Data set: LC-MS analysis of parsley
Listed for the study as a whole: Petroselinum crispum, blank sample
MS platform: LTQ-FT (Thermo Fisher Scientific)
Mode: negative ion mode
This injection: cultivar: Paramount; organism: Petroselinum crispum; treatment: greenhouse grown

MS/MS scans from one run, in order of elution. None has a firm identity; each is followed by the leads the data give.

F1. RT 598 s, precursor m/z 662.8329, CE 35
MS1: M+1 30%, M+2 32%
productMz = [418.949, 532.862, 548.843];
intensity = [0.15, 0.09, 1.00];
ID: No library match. Candidate ion formulas, none certain: C15H8BrN2O19S2- 0.09.

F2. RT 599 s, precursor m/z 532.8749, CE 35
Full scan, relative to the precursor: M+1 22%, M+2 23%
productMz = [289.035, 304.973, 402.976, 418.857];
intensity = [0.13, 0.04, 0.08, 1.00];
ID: Likely inorganic or metal-containing ion. Confidence 0.65.

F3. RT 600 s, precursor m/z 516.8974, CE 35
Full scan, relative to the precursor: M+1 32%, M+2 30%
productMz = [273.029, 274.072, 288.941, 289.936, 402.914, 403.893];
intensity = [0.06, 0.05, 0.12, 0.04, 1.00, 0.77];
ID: Likely inorganic or metal-containing ion. A better scan would help confirm this. Confidence 0.78.

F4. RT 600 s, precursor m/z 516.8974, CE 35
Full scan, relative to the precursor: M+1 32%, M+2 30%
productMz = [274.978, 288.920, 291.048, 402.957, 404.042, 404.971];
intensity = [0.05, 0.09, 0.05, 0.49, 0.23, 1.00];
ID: Likely inorganic or metal-containing ion. Confidence 0.65.

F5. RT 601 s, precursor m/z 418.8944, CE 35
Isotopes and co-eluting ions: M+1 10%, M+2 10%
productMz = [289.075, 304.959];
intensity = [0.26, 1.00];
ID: Likely inorganic or metal-containing ion. A better scan would help confirm this. Confidence 0.78.

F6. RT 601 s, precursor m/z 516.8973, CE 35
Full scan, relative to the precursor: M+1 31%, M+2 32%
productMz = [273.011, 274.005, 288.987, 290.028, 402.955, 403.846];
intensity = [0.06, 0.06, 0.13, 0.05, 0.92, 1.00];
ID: Likely inorganic or metal-containing ion. Confidence 0.65.

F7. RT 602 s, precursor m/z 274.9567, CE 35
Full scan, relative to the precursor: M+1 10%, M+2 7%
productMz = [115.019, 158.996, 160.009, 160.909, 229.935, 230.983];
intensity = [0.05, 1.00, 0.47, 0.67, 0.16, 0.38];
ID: Likely inorganic or metal-containing ion. A better scan would help confirm this. Confidence 0.78.

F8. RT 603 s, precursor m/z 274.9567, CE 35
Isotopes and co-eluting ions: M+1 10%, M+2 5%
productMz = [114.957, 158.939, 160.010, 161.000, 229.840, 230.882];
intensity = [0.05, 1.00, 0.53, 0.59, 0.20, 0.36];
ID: Likely inorganic or metal-containing ion. A better scan would help confirm this. Confidence 0.78.
